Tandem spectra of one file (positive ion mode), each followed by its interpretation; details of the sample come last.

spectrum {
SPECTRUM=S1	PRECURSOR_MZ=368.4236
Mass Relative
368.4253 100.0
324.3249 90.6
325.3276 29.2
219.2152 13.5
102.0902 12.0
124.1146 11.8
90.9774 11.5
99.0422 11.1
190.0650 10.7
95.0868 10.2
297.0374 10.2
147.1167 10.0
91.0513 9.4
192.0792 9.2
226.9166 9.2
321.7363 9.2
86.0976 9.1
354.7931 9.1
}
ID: Best ion formula, uncertain: C25H54N+. This scan alone may not settle the call. Some main peaks are unassigned, so the spectrum may be mixed. Observed at 525 s.

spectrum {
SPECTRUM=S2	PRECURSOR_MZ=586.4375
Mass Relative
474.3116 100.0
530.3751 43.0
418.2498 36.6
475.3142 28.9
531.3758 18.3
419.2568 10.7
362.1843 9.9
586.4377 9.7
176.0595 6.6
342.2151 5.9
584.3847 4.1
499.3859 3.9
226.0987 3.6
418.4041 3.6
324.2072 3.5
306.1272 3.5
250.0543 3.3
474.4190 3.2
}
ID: Precursor loses C4H8 to 530.3751. Likely formula C36H60NO3P ([M+H]+, ion C36H61NO3P+). Likely class: Benzene and substituted derivatives. Observed at 709 s.
Structure candidates for C36H60NO3P [M+H]+, most likely first: CCCCN(CCCC)P(=O)(Oc1ccc(C(C)(C)C)cc1C(C)(C)C)Oc1ccc(C(C)(C)C)cc1C(C)(C)C (in silico) 11% | CC(C)(C)c1cc(C(C)(C)C)c(OP(N)(=O)Oc2c(C(C)(C)C)cc(C(C)(C)C)cc2C(C)(C)C)c(C(C)(C)C)c1 (in silico) 3% | not listed 86%

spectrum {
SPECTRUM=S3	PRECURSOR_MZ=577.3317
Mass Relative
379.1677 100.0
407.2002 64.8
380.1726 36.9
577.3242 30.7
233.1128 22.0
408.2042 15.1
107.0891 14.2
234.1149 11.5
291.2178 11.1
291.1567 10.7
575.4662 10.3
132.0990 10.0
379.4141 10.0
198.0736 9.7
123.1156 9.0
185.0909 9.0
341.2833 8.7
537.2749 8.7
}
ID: No formula scored well. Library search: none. Observed at 488 s.

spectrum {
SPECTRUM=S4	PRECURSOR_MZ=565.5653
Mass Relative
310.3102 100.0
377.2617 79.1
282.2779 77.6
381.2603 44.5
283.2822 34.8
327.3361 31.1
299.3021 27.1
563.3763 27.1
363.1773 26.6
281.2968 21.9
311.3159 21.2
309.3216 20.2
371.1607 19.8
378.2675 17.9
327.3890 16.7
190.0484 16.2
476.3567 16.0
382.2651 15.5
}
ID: Best ion formula, uncertain: C36H73N2O2+. Some main peaks are unassigned, so the spectrum may be mixed. Observed at 622 s.

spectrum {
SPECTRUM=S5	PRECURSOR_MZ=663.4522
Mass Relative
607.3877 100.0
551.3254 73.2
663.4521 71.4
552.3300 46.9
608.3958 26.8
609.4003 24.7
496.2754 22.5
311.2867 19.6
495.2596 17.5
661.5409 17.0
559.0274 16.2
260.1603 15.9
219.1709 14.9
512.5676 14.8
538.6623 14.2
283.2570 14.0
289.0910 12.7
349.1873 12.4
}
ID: Precursor loses C4H8 to 607.3877. Likely formula C42H63O4P ([M+H]+, ion C42H64O4P+). Likely class: Organic phosphoric acids and derivatives. Observed at 625 s.
Structure candidates for C42H63O4P [M+H]+, most likely first: Tris(2,4-di-tert-butylphenyl)phosphate, CC(C)(C)c1ccc(OP(=O)(Oc2ccc(C(C)(C)C)cc2C(C)(C)C)Oc2ccc(C(C)(C)C)cc2C(C)(C)C)c(C(C)(C)C)c1 43% | tris(2,6-ditert-butylphenyl) phosphate, CC(C)(C)c1cccc(C(C)(C)C)c1OP(=O)(Oc1c(C(C)(C)C)cccc1C(C)(C)C)Oc1c(C(C)(C)C)cccc1C(C)(C)C 5% | not listed 52%

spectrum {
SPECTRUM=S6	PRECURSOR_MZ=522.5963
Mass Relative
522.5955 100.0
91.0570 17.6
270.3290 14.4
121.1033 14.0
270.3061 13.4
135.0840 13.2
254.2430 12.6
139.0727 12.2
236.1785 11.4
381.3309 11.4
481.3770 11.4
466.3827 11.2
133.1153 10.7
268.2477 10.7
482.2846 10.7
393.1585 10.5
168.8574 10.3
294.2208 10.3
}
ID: Best ion formula, uncertain: C36H76N+. Some main peaks are unassigned, so the spectrum may be mixed. Observed at 619 s.

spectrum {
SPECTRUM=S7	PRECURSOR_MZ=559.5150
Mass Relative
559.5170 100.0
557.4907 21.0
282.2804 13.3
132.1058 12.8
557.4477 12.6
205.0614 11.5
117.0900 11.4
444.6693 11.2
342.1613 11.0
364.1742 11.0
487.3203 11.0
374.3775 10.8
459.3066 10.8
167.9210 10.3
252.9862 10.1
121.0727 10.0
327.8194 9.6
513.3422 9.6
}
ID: Best ion formula, uncertain: C34H68N2NaO2+. This ion alone may not settle the call. Observed at 632 s.

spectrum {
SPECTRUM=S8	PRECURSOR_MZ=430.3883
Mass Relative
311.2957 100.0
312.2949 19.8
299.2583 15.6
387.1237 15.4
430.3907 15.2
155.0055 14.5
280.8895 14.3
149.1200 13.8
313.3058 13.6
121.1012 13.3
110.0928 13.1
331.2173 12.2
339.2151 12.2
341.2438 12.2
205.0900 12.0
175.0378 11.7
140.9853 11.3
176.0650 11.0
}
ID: Best ion formula, uncertain: C25H52NO4+. Observed at 487 s.

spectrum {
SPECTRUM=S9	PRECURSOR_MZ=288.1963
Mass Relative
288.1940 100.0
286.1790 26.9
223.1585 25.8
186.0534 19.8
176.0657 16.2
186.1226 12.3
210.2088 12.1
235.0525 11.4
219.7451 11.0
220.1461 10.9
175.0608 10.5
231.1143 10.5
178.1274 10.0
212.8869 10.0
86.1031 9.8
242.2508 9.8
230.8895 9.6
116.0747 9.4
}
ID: Best ion formula, uncertain: C18H26NO2+. Observed at 800 s.

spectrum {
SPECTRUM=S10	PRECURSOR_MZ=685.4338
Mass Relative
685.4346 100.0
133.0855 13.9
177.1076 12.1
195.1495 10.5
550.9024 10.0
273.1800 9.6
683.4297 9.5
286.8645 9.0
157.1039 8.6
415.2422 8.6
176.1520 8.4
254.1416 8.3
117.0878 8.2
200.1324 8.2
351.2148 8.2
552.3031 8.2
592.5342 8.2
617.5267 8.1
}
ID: Best ion formula, uncertain: C42H63NaO4P+. This ion alone may not settle the call. Observed at 599 s.

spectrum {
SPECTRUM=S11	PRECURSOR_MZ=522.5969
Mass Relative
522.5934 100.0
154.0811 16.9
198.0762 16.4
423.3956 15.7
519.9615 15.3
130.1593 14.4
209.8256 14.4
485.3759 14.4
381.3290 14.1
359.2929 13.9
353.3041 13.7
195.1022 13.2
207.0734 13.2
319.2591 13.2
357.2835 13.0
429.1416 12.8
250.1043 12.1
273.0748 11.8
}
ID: Best ion formula, uncertain: C36H76N+. Some main peaks are unassigned, so the spectrum may be mixed. Observed at 621 s.

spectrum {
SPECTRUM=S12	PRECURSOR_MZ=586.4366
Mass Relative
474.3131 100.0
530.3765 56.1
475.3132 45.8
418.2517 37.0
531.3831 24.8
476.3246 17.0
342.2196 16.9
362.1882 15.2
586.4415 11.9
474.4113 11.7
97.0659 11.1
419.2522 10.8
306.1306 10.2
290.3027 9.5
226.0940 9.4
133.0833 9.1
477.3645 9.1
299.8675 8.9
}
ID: Best ion formula, uncertain: C38H56N3O2+. Observed at 707 s.

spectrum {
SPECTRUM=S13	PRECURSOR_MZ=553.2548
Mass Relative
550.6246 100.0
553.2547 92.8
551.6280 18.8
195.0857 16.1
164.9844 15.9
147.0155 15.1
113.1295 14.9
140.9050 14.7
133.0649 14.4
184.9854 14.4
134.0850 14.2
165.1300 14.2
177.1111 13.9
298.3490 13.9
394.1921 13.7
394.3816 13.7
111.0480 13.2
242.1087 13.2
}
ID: No formula scored well. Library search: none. Observed at 519 s.

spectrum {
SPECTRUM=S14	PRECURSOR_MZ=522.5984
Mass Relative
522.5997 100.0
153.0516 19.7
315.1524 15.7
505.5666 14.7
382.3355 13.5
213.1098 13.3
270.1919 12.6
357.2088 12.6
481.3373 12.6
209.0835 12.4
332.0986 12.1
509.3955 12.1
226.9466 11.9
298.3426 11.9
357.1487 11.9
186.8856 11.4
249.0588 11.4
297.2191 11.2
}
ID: Best ion formula, uncertain: C36H76N+. Some main peaks are unassigned, so the spectrum may be mixed. Observed at 663 s.

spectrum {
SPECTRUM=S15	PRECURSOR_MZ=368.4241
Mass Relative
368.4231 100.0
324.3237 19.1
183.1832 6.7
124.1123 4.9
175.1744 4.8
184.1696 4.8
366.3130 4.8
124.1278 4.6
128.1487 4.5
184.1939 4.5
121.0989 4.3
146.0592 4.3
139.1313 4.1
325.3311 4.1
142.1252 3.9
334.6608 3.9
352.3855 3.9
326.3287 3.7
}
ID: Best ion formula, uncertain: C25H54N+. This scan alone may not settle the call. Observed at 648 s.

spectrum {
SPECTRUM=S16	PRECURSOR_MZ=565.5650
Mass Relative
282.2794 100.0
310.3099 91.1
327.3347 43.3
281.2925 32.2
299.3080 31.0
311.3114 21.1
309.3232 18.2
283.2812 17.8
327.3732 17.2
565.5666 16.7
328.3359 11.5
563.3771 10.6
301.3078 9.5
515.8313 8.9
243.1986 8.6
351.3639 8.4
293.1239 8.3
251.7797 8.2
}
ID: [M+H]+ of C36H72N2O2; a weak lead is N-[2-(hexadecanoylamino)ethyl]octadecanamide, CCCCCCCCCCCCCCCCCC(=O)NCCNC(=O)CCCCCCCCCCCCCCC or something close to it. Observed at 629 s.
Structure candidates for C36H72N2O2 [M+H]+, most likely first: N-[2-(hexadecanoylamino)ethyl]octadecanamide, CCCCCCCCCCCCCCCCCC(=O)NCCNC(=O)CCCCCCCCCCCCCCC 69% | not listed 31%

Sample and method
Source given for the study: Homo sapiens
MS platform: maXis
Preparation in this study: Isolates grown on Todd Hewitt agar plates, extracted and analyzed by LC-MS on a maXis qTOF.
Sample: medium: Todd Hewitt agar; material: clinical isolate from cystic fibrosis patient
Study: CF Strains Todd Hewitt Agar
Repository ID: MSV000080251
